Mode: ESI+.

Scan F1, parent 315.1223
95.0504[21]
105.0349[169]
149.0597[999] = C9H9O2+ loss of C9H10O3
150.0630[140]
255.1022[16]
Result: Tentatively Diethylene glycol dibenzoate, O=C(OCCOCCOC(=O)c1ccccc1)c1ccccc1 (C18H18O5, [M+H]+). Observed at 8.9 min.
Candidates for C18H18O5 [M+H]+, with the chance of each: 0.57 Diethylene glycol dibenzoate, O=C(OCCOCCOC(=O)c1ccccc1)c1ccccc1 | 0.43 not listed

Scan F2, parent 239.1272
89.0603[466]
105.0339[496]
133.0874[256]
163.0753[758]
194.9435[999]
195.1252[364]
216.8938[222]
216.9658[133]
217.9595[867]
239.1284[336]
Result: Tentative composition C13H19O4+. The call may need more than this one scan. Much of the strong signal is not assigned to this ion. Observed at 8.9 min.

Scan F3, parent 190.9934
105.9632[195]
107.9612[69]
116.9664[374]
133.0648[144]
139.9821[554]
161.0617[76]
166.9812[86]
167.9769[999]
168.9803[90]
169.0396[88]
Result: Likely inorganic or metal-containing ion. Observed at 9.0 min.

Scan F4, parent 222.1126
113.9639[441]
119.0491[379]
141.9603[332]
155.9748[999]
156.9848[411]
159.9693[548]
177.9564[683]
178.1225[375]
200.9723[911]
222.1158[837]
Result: Precursor loses CO2 to 178.1225. Observed at 9.0 min.

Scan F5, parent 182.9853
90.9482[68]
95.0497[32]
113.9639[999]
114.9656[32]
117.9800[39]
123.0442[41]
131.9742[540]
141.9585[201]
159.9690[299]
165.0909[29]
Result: Likely inorganic or metal-containing ion. Observed at 9.0 min.

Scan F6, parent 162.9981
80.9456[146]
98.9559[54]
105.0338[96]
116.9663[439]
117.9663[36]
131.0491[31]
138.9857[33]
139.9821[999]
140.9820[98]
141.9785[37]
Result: Likely inorganic or metal-containing ion. Observed at 9.0 min.

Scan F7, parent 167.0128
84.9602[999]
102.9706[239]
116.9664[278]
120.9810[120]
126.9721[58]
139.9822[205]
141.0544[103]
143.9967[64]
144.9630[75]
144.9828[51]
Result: Likely inorganic or metal-containing ion. Observed at 9.0 min.

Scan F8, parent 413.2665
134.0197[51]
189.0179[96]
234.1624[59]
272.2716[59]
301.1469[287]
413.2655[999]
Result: Ion formula C24H38NaO4+; adduct and structure open. Observed at 9.0 min.

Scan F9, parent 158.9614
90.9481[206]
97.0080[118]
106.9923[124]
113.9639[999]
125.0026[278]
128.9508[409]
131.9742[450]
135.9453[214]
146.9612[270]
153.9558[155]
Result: Likely inorganic or metal-containing ion. Observed at 9.0 min.

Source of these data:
Organism or sample type: Homo sapiens
Acquired on: Q Exactive
Material: skin swab
Project: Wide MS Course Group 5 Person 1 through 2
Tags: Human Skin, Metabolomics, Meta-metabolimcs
